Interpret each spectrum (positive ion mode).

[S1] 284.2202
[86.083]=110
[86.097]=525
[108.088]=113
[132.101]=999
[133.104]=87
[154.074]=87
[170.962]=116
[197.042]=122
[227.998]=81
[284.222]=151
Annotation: Best ion formula, uncertain: C16H30NO3+. (p = 0.53). It comes off at 4.2 min.
Peak formulas, by exact mass: 86.097 C5H12N+; 132.101 C6H14NO2+; 284.222 C16H30NO3+ precursor

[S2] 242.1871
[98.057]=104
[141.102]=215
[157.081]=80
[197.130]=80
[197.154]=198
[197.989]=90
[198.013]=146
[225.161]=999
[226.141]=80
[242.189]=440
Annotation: Likely formula C12H23N3O2 ([M+H]+, ion C12H24N3O2+). A better scan would help confirm this. (p = 0.73). It comes off at 4.9 min.
Peak formulas, by exact mass: 141.102 C7H13N2O+; 197.130 C10H17N2O2+ (C2H7N lost); 225.161 C12H21N2O2+ (NH3 lost); 242.189 C12H24N3O2+ precursor

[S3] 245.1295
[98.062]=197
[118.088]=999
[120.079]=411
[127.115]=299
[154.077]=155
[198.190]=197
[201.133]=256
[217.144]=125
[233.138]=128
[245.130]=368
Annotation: The ion is C14H17N2O2+. A better scan would help confirm this. Some main peaks are unassigned, so the spectrum may be mixed. It comes off at 3.5 min.

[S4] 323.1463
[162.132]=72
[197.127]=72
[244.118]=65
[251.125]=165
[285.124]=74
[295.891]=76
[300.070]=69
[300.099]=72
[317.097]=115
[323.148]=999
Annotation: Unassigned. It comes off at 3.9 min.

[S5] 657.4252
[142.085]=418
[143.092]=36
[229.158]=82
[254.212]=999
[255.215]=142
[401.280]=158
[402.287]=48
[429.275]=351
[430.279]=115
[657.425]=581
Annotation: Best ion formula, uncertain: C36H57N4O7+. (p = 0.57). It comes off at 3.8 min.
Peak formulas, by exact mass: 142.085 C7H12NO2+; 229.158 C16H21O+; 254.212 C15H28NO2+; 429.275 C25H37N2O4+; 657.425 C36H57N4O7+ precursor

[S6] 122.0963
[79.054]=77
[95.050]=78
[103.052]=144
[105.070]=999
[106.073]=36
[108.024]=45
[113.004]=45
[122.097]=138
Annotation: The ion is C8H12N+. Class: Benzene and substituted derivatives. A better scan would help confirm this. (p = 0.98). It comes off at 4.8 min.
Peak formulas, by exact mass: 79.054 C6H7+ (C2H5N lost); 105.070 C8H9+ (NH3 lost); 122.097 C8H12N+ precursor

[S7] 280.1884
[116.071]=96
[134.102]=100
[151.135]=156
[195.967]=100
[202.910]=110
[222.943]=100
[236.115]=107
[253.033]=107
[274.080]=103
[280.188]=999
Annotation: The ion is C14H27NNaO3+. Another ion of the same compound would help confirm this. It comes off at 3.8 min.

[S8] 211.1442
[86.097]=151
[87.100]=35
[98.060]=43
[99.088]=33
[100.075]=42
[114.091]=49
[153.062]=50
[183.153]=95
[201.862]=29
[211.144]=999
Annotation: Best ion formula, uncertain: C11H19N2O2+. It comes off at 4.8 min.

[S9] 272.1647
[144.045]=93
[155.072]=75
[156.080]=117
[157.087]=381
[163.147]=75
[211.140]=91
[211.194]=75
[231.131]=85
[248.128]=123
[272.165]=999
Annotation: Best ion formula, uncertain: C17H22NO2+. (p = 0.64). It comes off at 4.6 min.
Peak formulas, by exact mass: 144.045 C9H6NO+; 156.080 C11H10N+; 163.147 C12H19+; 272.165 C17H22NO2+ precursor

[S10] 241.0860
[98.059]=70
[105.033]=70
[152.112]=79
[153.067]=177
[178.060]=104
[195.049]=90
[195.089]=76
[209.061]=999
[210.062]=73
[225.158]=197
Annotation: Likely formula C15H12O3 ([M+H]+, ion C15H13O3+). A better scan would help confirm this. (p = 0.90). It comes off at 3.7 min.
Structure candidates for C15H12O3 [M+H]+, most likely first: Methyl 2-benzoylbenzoate, COC(=O)c1ccccc1C(=O)c1ccccc1, p=0.28; not listed, p=0.72
Peak formulas, by exact mass: 105.033 C7H5O+; 209.061 C14H9O2+ (CH4O lost)

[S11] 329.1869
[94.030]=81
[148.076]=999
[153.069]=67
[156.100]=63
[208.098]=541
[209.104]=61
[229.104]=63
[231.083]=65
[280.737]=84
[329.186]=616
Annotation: Best ion formula, uncertain: C19H25N2O3+. (p = 0.58). It comes off at 3.6 min.
Peak formulas, by exact mass: 94.030 C5H4NO+; 148.076 C9H10NO+; 153.069 C12H9+; 156.100 C8H14NO2+; 208.098 C11H14NO3+; 329.186 C19H25N2O3+ precursor

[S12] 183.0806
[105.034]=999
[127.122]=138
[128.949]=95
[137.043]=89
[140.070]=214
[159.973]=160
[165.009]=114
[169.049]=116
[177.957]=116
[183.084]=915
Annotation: Mass differences fit C6H6 to 105.034. It comes off at 3.9 min.

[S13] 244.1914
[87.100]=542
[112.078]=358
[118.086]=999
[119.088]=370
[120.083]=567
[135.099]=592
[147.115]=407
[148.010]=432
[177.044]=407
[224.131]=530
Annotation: Best ion formula, uncertain: C13H26NO3+. Some main peaks are unassigned, so the spectrum may be mixed. It comes off at 3.5 min.

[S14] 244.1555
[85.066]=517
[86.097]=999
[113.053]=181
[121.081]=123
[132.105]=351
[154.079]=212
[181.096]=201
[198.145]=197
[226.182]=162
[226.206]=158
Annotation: Best ion formula, uncertain: C12H22NO4+. (p = 0.60). It comes off at 3.4 min.
Peak formulas, by exact mass: 85.066 C5H9O+; 86.097 C5H12N+

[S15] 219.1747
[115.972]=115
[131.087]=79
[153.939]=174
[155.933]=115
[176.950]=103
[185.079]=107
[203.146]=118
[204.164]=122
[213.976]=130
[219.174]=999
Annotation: Best ion formula, uncertain: C15H23O+. A better scan would help confirm this. It comes off at 5.0 min.

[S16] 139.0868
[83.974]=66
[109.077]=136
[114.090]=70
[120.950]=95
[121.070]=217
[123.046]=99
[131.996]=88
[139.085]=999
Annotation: The ion is C7H11N2O+. A better scan would help confirm this. It comes off at 3.9 min.

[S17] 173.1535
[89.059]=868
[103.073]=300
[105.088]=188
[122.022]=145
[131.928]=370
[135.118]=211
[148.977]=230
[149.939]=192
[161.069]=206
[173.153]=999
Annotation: Likely formula C10H20O2 ([M+H]+, ion C10H21O2+). Some main peaks are unassigned, so the spectrum may be mixed. It comes off at 4.3 min.

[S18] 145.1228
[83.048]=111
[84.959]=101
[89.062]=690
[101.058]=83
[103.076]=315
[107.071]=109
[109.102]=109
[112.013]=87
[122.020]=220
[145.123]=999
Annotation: Likely formula C8H16O2 ([M+H]+, ion C8H17O2+). It comes off at 3.5 min.

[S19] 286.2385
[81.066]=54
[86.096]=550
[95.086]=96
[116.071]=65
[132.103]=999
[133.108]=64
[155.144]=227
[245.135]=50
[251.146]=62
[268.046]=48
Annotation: [M+H]+ of C16H31NO3; a weak lead is Leu-C10:0, CCCCCCCCCC(=O)NC(CC(C)C)C(=O)O or something close to it. A better scan would help confirm this. (p = 0.54). It comes off at 4.5 min.
Structure candidates for C16H31NO3 [M+H]+, most likely first: Leu-C10:0, CCCCCCCCCC(=O)NC(CC(C)C)C(=O)O, p=0.16; 2-(decanoylamino)hexanoic acid, CCCCCCCCCC(=O)NC(CCCC)C(=O)O, p=0.09; 2-(decanoylamino)-3-methylpentanoic acid, CCCCCCCCCC(=O)NC(C(=O)O)C(C)CC (in silico), p=0.05; not listed, p=0.70
Peak formulas, by exact mass: 86.096 C5H12N+; 95.086 C7H11+; 116.071 C5H10NO2+; 132.103 C6H14NO2+; 155.144 C10H19O+

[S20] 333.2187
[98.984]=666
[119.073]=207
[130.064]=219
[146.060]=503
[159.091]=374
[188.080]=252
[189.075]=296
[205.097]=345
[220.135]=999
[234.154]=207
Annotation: Best ion formula, uncertain: C19H29N2O3+. A better scan would help confirm this. It comes off at 3.8 min.

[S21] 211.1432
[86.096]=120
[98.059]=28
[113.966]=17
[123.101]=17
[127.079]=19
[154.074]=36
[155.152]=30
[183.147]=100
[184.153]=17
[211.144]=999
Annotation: The ion is C11H19N2O2+. A better scan would help confirm this. (p = 0.96). It comes off at 4.1 min.
Structure candidates for C11H18N2O2 [M+H]+, most likely first: Cyclo(proline-leucine), CC(C)CC1NC(=O)C2CCCN2C1=O, p=0.31; CCCCC1NC(=O)C2CCCN2C1=O, p=0.03; not listed, p=0.66
Peak formulas, by exact mass: 86.096 C5H12N+; 98.059 C5H8NO+; 155.152 C9H19N2+ (C2O2 lost); 183.147 C10H19N2O+ (CO lost); 211.144 C11H19N2O2+ precursor

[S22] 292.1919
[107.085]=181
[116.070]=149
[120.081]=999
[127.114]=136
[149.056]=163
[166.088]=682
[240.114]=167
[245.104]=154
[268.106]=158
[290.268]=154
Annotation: [M+H]+ of C17H25NO3; probably Phe-C8:0, CCCCCCCC(=O)NC(Cc1ccccc1)C(=O)O or a near isomer. Some main peaks are unassigned, so the spectrum may be mixed. It comes off at 3.9 min.

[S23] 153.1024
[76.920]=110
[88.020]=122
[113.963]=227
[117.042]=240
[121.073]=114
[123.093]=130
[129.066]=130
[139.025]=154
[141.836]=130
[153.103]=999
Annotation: Best ion formula, uncertain: C8H13N2O+. A better scan would help confirm this. Some main peaks are unassigned, so the spectrum may be mixed. It comes off at 3.6 min.

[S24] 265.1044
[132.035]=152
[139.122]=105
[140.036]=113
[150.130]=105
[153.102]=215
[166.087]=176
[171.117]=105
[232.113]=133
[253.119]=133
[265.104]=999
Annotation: Best ion formula, uncertain: C12H18NaO5+. Another ion of the same compound would help confirm this. Some main peaks are unassigned, so the spectrum may be mixed. It comes off at 3.4 min.

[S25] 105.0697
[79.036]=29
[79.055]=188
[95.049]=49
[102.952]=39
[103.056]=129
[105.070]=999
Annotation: The ion is C8H9+. It comes off at 4.9 min.

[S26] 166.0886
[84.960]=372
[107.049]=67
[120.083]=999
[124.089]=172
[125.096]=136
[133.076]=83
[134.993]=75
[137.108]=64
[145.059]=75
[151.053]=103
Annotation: Mass differences fit CH2O2 to 120.083. It comes off at 4.7 min.

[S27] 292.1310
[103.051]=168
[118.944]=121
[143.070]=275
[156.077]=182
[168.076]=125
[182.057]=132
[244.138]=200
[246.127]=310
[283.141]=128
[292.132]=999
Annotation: Best ion formula, uncertain: C19H18NO2+. A better scan would help confirm this. It comes off at 4.2 min.

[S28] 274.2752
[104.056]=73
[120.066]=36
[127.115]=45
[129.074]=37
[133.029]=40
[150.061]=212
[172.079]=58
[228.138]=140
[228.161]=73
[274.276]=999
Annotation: Best ion formula, uncertain: C16H36NO2+. A better scan would help confirm this. It comes off at 3.5 min.

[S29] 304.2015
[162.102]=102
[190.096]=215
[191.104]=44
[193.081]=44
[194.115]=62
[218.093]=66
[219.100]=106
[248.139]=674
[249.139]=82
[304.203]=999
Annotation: Best ion formula, uncertain: C17H26N3O2+. A better scan would help confirm this. (p = 0.70). It comes off at 3.6 min.
Peak formulas, by exact mass: 162.102 C9H12N3+; 190.096 C10H12N3O+; 194.115 C11H16NO2+; 218.093 C11H12N3O2+ (C6H14 lost); 248.139 C13H18N3O2+ (C4H8 lost); 304.203 C17H26N3O2+ precursor

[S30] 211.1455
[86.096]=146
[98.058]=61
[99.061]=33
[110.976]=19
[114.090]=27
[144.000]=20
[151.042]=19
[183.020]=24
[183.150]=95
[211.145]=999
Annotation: Best ion formula, uncertain: C11H19N2O2+. It comes off at 3.9 min.

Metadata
Source given for the study: Escherichia coli
Mass spectrometer: maXis 4G
Medium: tryptic soy broth
Material: culture supernatant
Extract: solid-phase extraction, methanol eluate
Title: AMG Bloom Attack
